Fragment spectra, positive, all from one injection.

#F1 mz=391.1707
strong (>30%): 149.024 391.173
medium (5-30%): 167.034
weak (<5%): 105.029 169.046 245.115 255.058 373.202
Formula candidates: C16H27N2O9+, score 0.25. tR 2.9 min.

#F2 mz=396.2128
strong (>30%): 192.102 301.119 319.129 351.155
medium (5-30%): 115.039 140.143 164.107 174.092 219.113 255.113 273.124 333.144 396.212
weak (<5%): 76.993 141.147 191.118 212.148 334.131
Formula candidates: C19H30N3O6+, score 0.29. Mass differences fit C2H7N to 351.155. Fragments with one fitting formula: 164.107 C10H14NO+, 140.143 C9H18N+, 115.039 C5H7O3+. tR 2.9 min.

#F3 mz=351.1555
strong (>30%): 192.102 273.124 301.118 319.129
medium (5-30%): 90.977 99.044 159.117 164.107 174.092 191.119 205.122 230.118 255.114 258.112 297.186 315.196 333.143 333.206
Likely formula C17H22N2O6 ([M+H]+, ion C17H23N2O6+). Estimated probability 0.75. tR 2.9 min.
Assigned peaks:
99.044 C5H7O2+
159.117 C12H15+
164.107 C10H14NO+
174.092 C11H12NO+
191.119 C11H15N2O+
192.102 C11H14NO2+
205.122 C13H17O2+
230.118 C14H16NO2+
255.114 C15H15N2O2+ loss of C2H8O4
258.112 C15H16NO3+ loss of C2H7NO3
273.124 C15H17N2O3+ loss of C2H6O3
301.118 C16H17N2O4+ loss of CH6O2
319.129 C16H19N2O5+ loss of CH4O

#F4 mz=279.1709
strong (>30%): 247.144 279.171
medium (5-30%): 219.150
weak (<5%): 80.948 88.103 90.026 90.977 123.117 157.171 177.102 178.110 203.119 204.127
Likely formula C15H22N2O3 ([M+H]+, ion C15H23N2O3+). Estimated probability 0.71. tR 2.4 min.
Assigned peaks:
219.150 C13H19N2O+ loss of C2H4O2
247.144 C14H19N2O2+ loss of CH4O
279.171 C15H23N2O3+ (precursor)

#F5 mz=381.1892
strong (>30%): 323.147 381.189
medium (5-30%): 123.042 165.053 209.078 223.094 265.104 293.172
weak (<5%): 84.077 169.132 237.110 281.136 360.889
Ion formula probably C18H30NaO7+. Estimated probability 0.53. tR 2.6 min.
Assigned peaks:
123.042 C5H8NaO2+
165.053 C7H10NaO3+
209.078 C9H14NaO4+
223.094 C10H16NaO4+
237.110 C11H18NaO4+
265.104 C12H18NaO5+
281.136 C13H22NaO5+
293.172 C15H26NaO4+ loss of C3H4O3
323.147 C15H24NaO6+ loss of C3H6O
381.189 C18H30NaO7+ (precursor)

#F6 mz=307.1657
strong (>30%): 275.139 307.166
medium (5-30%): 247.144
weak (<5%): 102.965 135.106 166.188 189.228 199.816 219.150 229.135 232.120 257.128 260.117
Likely formula C16H22N2O4 ([M+H]+, ion C16H23N2O4+). Estimated probability 0.74. tR 2.0 min.
Assigned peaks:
219.150 C13H19N2O+ loss of C3H4O3
247.144 C14H19N2O2+ loss of C2H4O2
275.139 C15H19N2O3+ loss of CH4O
307.166 C16H23N2O4+ (precursor)

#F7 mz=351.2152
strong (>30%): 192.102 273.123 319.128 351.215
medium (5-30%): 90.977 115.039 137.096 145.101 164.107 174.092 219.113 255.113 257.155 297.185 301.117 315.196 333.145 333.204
Ion formula probably C20H31O5+. The call may need more than this one scan. Some main peaks are unassigned, so the spectrum may be mixed. tR 2.9 min.

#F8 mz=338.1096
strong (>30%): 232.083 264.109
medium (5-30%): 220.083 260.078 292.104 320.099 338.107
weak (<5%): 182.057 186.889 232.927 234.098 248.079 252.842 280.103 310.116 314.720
Likely formula C13H15N5O6 ([M+H]+, ion C13H16N5O6+). Estimated probability 0.73. tR 2.4 min.
Assigned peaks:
220.083 C9H10N5O2+
232.083 C10H10N5O2+
260.078 C11H10N5O3+ loss of C2H6O3
264.109 C11H14N5O3+ loss of C2H2O3
292.104 C12H14N5O4+ loss of CH2O2
310.116 C12H16N5O5+ loss of CO
320.099 C13H14N5O5+ loss of H2O
338.107 C13H16N5O6+ (precursor)

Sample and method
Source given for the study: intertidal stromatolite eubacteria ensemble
Mass spectrometer: Q Exactive
Preparation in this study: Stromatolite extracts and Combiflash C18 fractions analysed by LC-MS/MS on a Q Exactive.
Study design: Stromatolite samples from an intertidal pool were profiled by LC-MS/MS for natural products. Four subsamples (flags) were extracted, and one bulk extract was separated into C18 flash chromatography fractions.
Run details: setting: intertidal pool
Data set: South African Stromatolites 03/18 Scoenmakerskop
